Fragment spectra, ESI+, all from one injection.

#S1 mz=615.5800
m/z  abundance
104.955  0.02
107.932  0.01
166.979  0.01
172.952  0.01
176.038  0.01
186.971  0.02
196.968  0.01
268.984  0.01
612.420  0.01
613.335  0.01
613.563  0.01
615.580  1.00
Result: Likely inorganic or metal-containing ion. Estimated probability 0.65. Observed at 9.0 min.

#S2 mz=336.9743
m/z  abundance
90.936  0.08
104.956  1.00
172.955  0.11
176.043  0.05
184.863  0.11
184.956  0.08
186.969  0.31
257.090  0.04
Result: Likely inorganic or metal-containing ion. Estimated probability 0.80. Observed at 9.1 min.

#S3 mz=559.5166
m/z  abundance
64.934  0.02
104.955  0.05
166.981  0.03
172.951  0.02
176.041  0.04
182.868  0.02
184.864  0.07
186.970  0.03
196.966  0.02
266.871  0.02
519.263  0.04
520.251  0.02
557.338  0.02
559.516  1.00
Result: Likely inorganic or metal-containing ion. Estimated probability 0.80. Observed at 9.1 min.

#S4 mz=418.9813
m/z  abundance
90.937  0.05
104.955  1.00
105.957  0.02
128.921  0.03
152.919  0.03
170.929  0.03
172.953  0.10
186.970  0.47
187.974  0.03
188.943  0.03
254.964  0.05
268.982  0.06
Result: Likely inorganic or metal-containing ion. Estimated probability 0.80. Observed at 9.5 min.

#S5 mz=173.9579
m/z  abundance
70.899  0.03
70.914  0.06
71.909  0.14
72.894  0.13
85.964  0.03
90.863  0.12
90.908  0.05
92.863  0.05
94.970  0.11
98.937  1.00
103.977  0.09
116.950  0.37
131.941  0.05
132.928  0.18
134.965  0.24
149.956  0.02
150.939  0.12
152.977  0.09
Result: Likely inorganic or metal-containing ion. Estimated probability 0.80. Observed at 9.6 min.

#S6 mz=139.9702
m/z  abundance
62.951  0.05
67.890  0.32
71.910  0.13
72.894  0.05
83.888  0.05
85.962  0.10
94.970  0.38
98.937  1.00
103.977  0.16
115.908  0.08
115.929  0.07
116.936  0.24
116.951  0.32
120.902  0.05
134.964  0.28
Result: Likely inorganic or metal-containing ion. Estimated probability 0.80. Observed at 9.6 min.

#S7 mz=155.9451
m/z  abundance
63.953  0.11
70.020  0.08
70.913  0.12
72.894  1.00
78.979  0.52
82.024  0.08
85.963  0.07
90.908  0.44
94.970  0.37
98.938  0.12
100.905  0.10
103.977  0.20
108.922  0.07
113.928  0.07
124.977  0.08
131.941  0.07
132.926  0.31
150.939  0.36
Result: Likely inorganic or metal-containing ion. Estimated probability 0.80. Observed at 9.8 min.

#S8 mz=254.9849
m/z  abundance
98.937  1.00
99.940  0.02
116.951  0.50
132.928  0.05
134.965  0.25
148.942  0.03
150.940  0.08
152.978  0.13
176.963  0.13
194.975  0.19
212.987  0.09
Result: Likely inorganic or metal-containing ion. Estimated probability 0.80. Observed at 9.9 min.

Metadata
Study organism: Paenibacillus
MS platform: impact HD
Data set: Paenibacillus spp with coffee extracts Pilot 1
